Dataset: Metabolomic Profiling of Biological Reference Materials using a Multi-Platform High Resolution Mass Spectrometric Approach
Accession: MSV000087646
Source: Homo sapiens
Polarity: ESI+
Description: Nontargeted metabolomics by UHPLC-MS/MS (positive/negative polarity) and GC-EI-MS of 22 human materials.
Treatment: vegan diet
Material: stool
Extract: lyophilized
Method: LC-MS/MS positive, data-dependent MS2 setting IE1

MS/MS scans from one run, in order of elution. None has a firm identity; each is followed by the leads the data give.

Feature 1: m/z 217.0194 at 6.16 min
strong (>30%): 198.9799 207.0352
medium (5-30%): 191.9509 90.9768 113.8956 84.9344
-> Likely inorganic or metal-containing ion.

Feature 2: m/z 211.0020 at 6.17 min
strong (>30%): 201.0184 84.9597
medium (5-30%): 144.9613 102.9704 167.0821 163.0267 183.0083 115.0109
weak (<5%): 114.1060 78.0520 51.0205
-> Likely inorganic or metal-containing ion.

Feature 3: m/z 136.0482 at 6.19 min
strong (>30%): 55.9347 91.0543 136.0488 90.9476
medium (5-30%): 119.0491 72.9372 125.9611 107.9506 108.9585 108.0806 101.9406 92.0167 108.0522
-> Likely inorganic or metal-containing ion.

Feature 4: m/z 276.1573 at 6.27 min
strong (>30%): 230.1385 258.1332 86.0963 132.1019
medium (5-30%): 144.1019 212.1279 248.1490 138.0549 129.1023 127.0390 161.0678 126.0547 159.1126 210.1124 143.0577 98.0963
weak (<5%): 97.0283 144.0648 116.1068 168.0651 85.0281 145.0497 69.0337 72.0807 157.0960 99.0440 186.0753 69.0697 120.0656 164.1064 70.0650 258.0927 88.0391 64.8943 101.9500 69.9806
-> Low-mass fragments fit 144.1019 C7H14NO2+, 138.0549 C7H8NO2+, 132.1019 C6H14NO2+, 129.1023 C6H13N2O+, 127.0390 C6H7O3+, 126.0547 C6H8NO2+, 98.0963 C6H12N+, 86.0963 C5H12N+. Commonly read as 86.0963 (leucine or isoleucine immonium), though other structures fit. No confident formula. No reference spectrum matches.

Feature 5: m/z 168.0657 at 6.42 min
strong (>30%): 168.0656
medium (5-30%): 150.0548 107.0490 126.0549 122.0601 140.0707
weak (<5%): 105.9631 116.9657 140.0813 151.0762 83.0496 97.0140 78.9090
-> Ion formula C8H10NO3+; adduct and structure open. A better scan would help confirm this.
Peaks: 168.0656 precursor; 150.0548 C8H8NO2+ (loss of H2O); 140.0707 C7H10NO2+ (loss of CO); 126.0549 C6H8NO2+ (loss of C2H2O); 122.0601 C7H8NO+ (loss of CH2O2); 107.0490 C7H7O+ (loss of CH3NO2); 83.0496 C5H7O+ (loss of C3H3NO2)

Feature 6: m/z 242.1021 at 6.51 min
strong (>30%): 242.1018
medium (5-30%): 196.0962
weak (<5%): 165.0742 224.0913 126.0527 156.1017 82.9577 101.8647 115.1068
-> Tentative composition C11H16NO5+.
Peaks: 242.1018 precursor; 224.0913 C11H14NO4+ (loss of H2O); 196.0962 C10H14NO3+ (loss of CH2O2); 156.1017 C8H14NO2+ (loss of C3H2O3)

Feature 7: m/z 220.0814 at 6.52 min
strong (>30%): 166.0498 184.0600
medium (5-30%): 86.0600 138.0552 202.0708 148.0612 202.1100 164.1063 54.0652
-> [M+H]+ of C8H13NO6; best candidate, uncertain: CC(=O)NC1C(=O)OC(CO)C(O)C1O.
Peaks: 202.0708 C8H12NO5+ (loss of H2O); 184.0600 C8H10NO4+ (loss of 2 H2O); 166.0498 C8H8NO3+ (loss of 3 H2O); 148.0612 C5H10NO4+ (loss of C3H4O2); 138.0552 C7H8NO2+ (loss of CH6O4); 86.0600 C4H8NO+
Possible structures for C8H13NO6 [M+H]+ (probability): 0.59 CC(=O)NC1C(=O)OC(CO)C(O)C1O; 0.41 not listed

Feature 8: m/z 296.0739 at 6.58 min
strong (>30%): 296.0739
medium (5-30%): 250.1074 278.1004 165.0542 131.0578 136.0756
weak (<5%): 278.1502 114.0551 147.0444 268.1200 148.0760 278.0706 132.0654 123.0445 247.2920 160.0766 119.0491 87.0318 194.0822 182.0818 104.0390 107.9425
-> Tentative composition C11H15NNaO7+. Another ion of the same compound would help confirm this.

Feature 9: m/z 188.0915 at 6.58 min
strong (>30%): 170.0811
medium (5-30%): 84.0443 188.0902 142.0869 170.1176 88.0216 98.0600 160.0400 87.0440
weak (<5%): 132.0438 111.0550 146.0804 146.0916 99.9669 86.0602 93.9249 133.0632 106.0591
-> C8H14NO4+; most likely C8H13NO4 as [M+H]+. No structure assigned. Likely class: Carboxylic acids and derivatives.
Peaks: 188.0902 precursor; 170.0811 C8H12NO3+ (loss of H2O); 146.0804 C6H12NO3+ (loss of C2H2O); 142.0869 C7H12NO2+ (loss of CH2O2); 98.0600 C5H8NO+ (loss of C3H6O3); 87.0440 C4H7O2+; 84.0443 C4H6NO+
Possible structures for C8H13NO4 [M+H]+ (probability): 0.09 4-amino-5-oxo-5-prop-2-enoxypentanoic acid, C=CCOC(=O)C(N)CCC(=O)O; 0.05 2-(prop-2-enylamino)pentanedioic acid, C=CCNC(CCC(=O)O)C(=O)O; 0.86 not listed

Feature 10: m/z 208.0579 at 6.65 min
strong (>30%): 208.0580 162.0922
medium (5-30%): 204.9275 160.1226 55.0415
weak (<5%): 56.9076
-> Ion formula C8H11NNaO4+; adduct and structure open. Another ion of the same compound would help confirm this.

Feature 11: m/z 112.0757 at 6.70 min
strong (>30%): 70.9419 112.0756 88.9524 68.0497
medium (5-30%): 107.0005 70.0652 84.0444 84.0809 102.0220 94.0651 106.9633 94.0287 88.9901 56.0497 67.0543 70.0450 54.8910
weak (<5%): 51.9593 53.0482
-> Ion formula C6H10NO+; adduct and structure open.

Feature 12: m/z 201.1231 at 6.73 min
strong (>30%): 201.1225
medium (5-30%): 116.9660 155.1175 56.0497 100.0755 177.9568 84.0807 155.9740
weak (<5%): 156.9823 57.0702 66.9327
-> C9H17N2O3+; most likely C9H16N2O3 as [M+H]+. No structure assigned.
Peaks: 201.1225 precursor; 155.1175 C8H15N2O+ (loss of CH2O2); 100.0755 C5H10NO+; 84.0807 C5H10N+; 57.0702 C4H9+; 56.0497 C3H6N+

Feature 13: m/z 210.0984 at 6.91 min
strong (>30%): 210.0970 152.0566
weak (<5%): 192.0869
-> C8H12N5O2+; most likely C8H11N5O2 as [M+H]+. No structure assigned. Likely class: Imidazopyrimidines. A better scan would help confirm this.
Peaks: 210.0970 precursor; 152.0566 C5H6N5O+ (loss of C3H6O)

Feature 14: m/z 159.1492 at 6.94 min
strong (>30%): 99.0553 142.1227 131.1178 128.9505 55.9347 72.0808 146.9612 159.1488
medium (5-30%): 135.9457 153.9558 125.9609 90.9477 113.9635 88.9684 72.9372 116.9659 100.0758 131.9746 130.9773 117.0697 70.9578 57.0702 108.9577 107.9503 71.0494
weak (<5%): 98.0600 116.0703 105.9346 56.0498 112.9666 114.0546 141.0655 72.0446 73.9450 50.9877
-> C8H19N2O+; most likely C8H18N2O as [M+H]+. No structure assigned. Much of the strong signal is not assigned to this ion.

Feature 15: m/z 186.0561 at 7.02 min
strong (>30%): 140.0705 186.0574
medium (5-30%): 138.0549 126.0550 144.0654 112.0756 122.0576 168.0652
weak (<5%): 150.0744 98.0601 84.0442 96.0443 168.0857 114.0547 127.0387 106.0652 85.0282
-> Ion formula C6H13NNaO2S+; adduct and structure open. Another ion of the same compound would help confirm this. Much of the strong signal is not assigned to this ion.
